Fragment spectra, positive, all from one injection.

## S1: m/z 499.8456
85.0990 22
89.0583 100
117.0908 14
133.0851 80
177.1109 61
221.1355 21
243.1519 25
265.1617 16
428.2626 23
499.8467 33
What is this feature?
Low-mass fragments fit 133.0851 C6H13O3+, 117.0908 C6H13O2+. Formula: undetermined. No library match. Eluted at 470 s.

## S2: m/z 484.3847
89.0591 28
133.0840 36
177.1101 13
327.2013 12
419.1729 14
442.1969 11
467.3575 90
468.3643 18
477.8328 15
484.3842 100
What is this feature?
Neutral losses: NH3 to 467.3575. Low-mass fragments fit 89.0591 C4H9O2+. Candidate ion formulas, none certain: C23H55N3O5P+ (63% of fragment height). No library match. Eluted at 472 s.

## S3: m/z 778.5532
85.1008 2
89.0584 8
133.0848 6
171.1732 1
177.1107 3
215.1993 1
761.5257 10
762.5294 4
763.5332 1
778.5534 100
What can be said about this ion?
Low-mass fragments fit 171.1732 C11H23O+, 133.0848 C6H13O3+, 89.0584 C4H9O2+, 85.1008 C6H13+. Formula: undetermined. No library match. Eluted at 466 s.

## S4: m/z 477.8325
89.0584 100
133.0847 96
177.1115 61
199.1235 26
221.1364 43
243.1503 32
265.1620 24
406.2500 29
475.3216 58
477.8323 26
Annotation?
Low-mass fragments fit 89.0584 C4H9O2+. Formula: undetermined. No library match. Eluted at 470 s.

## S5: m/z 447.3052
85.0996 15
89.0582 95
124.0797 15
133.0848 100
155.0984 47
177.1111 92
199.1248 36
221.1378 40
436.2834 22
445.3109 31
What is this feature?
Low-mass fragments fit 133.0848 C6H13O3+. Formula: undetermined. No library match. Eluted at 469 s.

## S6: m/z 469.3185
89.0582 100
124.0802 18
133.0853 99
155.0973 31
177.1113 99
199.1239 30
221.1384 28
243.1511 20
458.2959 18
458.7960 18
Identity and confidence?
Low-mass fragments fit 133.0853 C6H13O3+. Formula: undetermined. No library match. Eluted at 470 s.

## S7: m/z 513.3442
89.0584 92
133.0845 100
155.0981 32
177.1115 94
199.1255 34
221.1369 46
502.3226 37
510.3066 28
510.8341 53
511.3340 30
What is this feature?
Low-mass fragments fit 89.0584 C4H9O2+. Formula: undetermined. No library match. Eluted at 470 s.

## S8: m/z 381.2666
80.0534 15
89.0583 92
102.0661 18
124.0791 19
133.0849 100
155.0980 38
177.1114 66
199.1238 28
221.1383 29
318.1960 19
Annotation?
Low-mass fragments fit 133.0849 C6H13O3+. Formula: undetermined. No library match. Eluted at 466 s.

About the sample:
Acquired on: maXis
Sample metadata: method: maXis; run type: blank
Dataset: Standards and Controls Relating to Belizean Sediment Metabolome Analysis
Tags: Sediment metabolome
